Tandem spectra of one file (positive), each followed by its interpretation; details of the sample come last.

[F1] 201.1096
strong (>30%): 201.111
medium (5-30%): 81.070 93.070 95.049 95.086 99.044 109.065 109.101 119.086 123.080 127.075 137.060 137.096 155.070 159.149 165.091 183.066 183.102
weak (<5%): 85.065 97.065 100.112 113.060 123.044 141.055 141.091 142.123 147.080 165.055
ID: Composition C8H18NaO4+; not identified further. This ion alone may not settle the call. Retention 3.0 min.

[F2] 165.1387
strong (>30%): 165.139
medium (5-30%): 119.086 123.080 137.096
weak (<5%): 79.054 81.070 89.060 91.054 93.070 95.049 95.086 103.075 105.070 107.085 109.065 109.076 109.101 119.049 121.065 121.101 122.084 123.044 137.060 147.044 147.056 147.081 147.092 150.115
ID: Small ions: 119.086 C9H11+, 109.101 C8H13+, 109.076 C6H9N2+, 105.070 C8H9+, 95.086 C7H11+, 93.070 C7H9+, 91.054 C7H7+, 81.070 C6H9+, 79.054 C6H7+. Often a marker: 91.054 (benzyl or tropylium); isomers are possible. Retention 3.1 min.

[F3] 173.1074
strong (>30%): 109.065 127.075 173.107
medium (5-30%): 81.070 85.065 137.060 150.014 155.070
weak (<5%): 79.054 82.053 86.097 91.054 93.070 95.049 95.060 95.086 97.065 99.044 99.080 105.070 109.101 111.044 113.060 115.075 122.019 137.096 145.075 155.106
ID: Tentative composition C11H13N2+. The call may need more than this one scan. Some main peaks are unassigned, so the spectrum may be mixed. Retention 3.0 min.

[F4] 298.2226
strong (>30%): 87.044 [C4H7O2+] 89.060 [C4H9O2+] 103.075 [C5H11O2+ (C8H21NO4 lost)] 133.086 [C6H13O3+ (C7H19NO3 lost)] 253.165 [C11H25O6+ (C2H7N lost)]
medium (5-30%): 95.049 [C6H7O+] 96.044 99.044 [C5H7O2+ (C8H25NO4 lost)] 107.086 [C8H11+ (C5H21NO6 lost)] 121.065 [C8H9O+ (C5H23NO5 lost)] 137.060 [C8H9O2+ (C5H23NO4 lost)] 147.102 [C7H15O3+ (C6H17NO3 lost)] 148.087 151.075 [C9H11O2+ (C4H21NO4 lost)] 162.103 175.097 177.114 178.098 195.123 [C8H19O5+ (C5H13NO lost)] 257.012 280.155 280.192 298.223 [C13H32NO6+ (precursor)]
weak (<5%): 110.060 130.065 153.055 184.133 [C10H18NO2+ (C3H14O4 lost)] 280.119
ID: Ion C13H32NO6+, likely [M+NH4]+ of C13H28O6; structure open. Likely class: Organooxygen compounds. Confidence 0.86. Retention 3.1 min.

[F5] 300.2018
strong (>30%): 89.060 [C4H9O2+] 133.086 [C6H13O3+ (C6H17NO4 lost)] 283.175 [C12H27O7+ (NH3 lost)]
medium (5-30%): 177.112
weak (<5%): 87.044 107.070 151.097 195.123 [C8H19O5+ (C4H11NO2 lost)] 239.149
ID: Likely Hexaethylene glycol, OCCOCCOCCOCCOCCOCCO (C12H26O7, [M+NH4]+). Likely class: Organooxygen compounds. Confidence 0.77. Retention 2.8 min.
Candidates for C12H26O7 [M+NH4]+, with the chance of each: Hexaethylene glycol, OCCOCCOCCOCCOCCOCCO: 77% | other: 23%

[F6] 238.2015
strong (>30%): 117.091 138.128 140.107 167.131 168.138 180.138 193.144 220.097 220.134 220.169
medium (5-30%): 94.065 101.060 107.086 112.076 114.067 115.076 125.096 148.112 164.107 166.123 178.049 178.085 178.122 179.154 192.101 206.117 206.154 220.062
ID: Tentative composition C11H28NO4+. The call may need more than this one scan. Retention 3.4 min.

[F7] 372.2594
strong (>30%): 89.060 [C4H9O2+] 133.086 [C6H13O3+] 327.202 [C14H31O8+ (C2H7N lost)]
medium (5-30%): 87.044 [C4H7O2+] 103.039 [C4H7O3+] 150.128 [C10H16N+] 177.112 [C8H17O4+ (C8H21NO4 lost)] 239.149 [C10H23O6+ (C6H15NO2 lost)] 283.175 [C12H27O7+ (C4H11NO lost)] 372.260 [C16H38NO8+ (precursor)]
weak (<5%): 91.054 [C7H7+] 96.044 99.044 103.075 107.070 119.086 [C9H11+] 131.070 147.065 151.097 175.096 195.123 221.139 279.144
ID: Tentative composition C16H38NO8+. Likely class: Organooxygen compounds. Confidence 0.87. Retention 3.3 min.

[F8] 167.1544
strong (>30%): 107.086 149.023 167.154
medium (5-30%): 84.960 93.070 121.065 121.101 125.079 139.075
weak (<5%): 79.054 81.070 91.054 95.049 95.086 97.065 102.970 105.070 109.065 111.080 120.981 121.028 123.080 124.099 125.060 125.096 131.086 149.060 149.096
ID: Composition C10H19N2+; not identified further. This ion alone may not settle the call. Retention 3.4 min.

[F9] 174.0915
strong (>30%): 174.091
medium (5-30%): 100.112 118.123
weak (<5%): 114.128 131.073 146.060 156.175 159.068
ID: Tentative composition C11H12NO+. Retention 3.4 min.

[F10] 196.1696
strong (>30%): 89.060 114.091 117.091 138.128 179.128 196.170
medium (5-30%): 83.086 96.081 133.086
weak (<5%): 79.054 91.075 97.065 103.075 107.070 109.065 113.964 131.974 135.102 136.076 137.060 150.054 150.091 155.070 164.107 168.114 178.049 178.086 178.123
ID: Composition C12H22NO+; not identified further. Some main peaks are unassigned, so the spectrum may be mixed. Retention 2.8 min.

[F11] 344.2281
strong (>30%): 89.060 [C4H9O2+] 133.086 [C6H13O3+] 327.202 [C14H31O8+ (NH3 lost)]
medium (5-30%): 177.112 [C8H17O4+ (C6H17NO4 lost)]
weak (<5%): 87.044 [C4H7O2+] 107.070 130.159 150.128 151.097 195.123 221.139 239.150 283.176
ID: Tentatively heptaethylene glycol, OCCOCCOCCOCCOCCOCCOCCO (C14H30O8, [M+NH4]+). Likely class: Organooxygen compounds. Confidence 0.56. Retention 3.0 min.
Candidates for C14H30O8 [M+NH4]+, with the chance of each: heptaethylene glycol, OCCOCCOCCOCCOCCOCCOCCO: 56% | other: 44%

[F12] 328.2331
strong (>30%): 89.060 [C4H9O2+] 133.086 [C6H13O3+ (C8H21NO4 lost)] 283.175 [C12H27O7+ (C2H7N lost)]
medium (5-30%): 103.039 [C4H7O3+] 177.112 [C8H17O4+ (C6H17NO3 lost)] 195.123 [C8H19O5+ (C6H15NO2 lost)] 239.149 [C10H23O6+ (C4H11NO lost)] 328.234 [C14H34NO7+ (precursor)]
weak (<5%): 87.044 100.112 103.075 107.070 130.159 151.097 221.138 227.176 265.129
ID: Tentatively CCOCCOCCOCCOCCOCCOCCO (C14H30O7, [M+NH4]+). Likely class: Organooxygen compounds. Confidence 0.63. Retention 2.8 min.
Candidates for C14H30O7 [M+NH4]+, with the chance of each: CCOCCOCCOCCOCCOCCOCCO: 63% | other: 37%

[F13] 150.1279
strong (>30%): 91.054 [C7H7+ (C3H9N lost)] 119.085 [C9H11+ (CH5N lost)]
medium (5-30%): 150.127 [C10H16N+ (precursor)]
ID: Composition C10H16N+; not identified further. Likely class: Benzene and substituted derivatives. Confidence 1.00. Retention 3.3 min.

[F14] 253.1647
strong (>30%): 89.060 [C4H9O2+ (C7H16O4 lost)] 103.075 [C5H11O2+ (C6H14O4 lost)] 133.086 [C6H13O3+ (C5H12O3 lost)]
medium (5-30%): 147.102 [C7H15O3+ (C4H10O3 lost)] 253.161
weak (<5%): 107.070 111.044 121.065 133.065 137.060 147.044 147.080 161.060 165.055 165.091 175.075 177.113 [C8H17O4+ (C3H8O2 lost)] 179.070 189.091 193.013 193.049 193.084 207.066 207.100 235.059 235.094 235.147 235.180
ID: Likely 2,5,8,11,14-Pentaoxahexadecan-16-ol, COCCOCCOCCOCCOCCO (C11H24O6, [M+H]+). Likely class: Organooxygen compounds. Confidence 0.81. Retention 3.3 min.
Candidates for C11H24O6 [M+H]+, with the chance of each: 2,5,8,11,14-Pentaoxahexadecan-16-ol, COCCOCCOCCOCCOCCO: 81% | other: 19%

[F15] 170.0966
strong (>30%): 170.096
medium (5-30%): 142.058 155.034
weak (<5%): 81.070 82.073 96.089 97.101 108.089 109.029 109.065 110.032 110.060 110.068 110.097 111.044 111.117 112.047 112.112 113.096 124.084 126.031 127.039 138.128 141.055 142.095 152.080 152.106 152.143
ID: Composition C12H12N+; not identified further. This ion alone may not settle the call. Retention 3.4 min.

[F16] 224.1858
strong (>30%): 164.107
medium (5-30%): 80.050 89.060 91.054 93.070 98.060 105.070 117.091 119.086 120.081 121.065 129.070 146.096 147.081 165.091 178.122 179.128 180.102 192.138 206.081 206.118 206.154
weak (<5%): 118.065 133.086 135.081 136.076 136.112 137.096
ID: Composition C10H26NO4+; not identified further. This scan alone may not settle the call. Retention 3.0 min.

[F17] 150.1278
strong (>30%): 91.054 [C7H7+ (C3H9N lost)]
medium (5-30%): 119.085 [C9H11+ (CH5N lost)] 150.127 [C10H16N+ (precursor)]
ID: Composition C10H16N+; not identified further. Likely class: Benzene and substituted derivatives. Confidence 1.00. Retention 3.2 min.

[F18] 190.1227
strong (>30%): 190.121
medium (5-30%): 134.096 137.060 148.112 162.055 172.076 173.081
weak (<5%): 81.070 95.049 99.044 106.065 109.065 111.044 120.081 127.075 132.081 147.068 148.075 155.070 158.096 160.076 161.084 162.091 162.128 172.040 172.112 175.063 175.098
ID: Neutral losses: H2O to 172.112, C2H2O to 148.112. Small ions: 172.112 C12H14N+, 162.128 C11H16N+, 158.096 C11H12N+, 148.112 C10H14N+, 148.075 C9H10NO+, 134.096 C9H12N+, 132.081 C9H10N+, 120.081 C8H10N+, 109.065 C7H9O+, 106.065 C7H8N+, 95.049 C6H7O+, 81.070 C6H9+. Often a marker: 120.081 (phenylalanine immonium); isomers are possible. Retention 2.9 min.

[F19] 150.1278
strong (>30%): 91.054 [C7H7+ (C3H9N lost)]
medium (5-30%): 119.085 [C9H11+ (CH5N lost)] 150.127 [C10H16N+ (precursor)]
ID: Composition C10H16N+; not identified further. Likely class: Benzene and substituted derivatives. Confidence 1.00. Retention 3.1 min.

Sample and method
Source given for the study: environmental samples
Instrument: Q Exactive
Material: aerosol filter extract
Dataset: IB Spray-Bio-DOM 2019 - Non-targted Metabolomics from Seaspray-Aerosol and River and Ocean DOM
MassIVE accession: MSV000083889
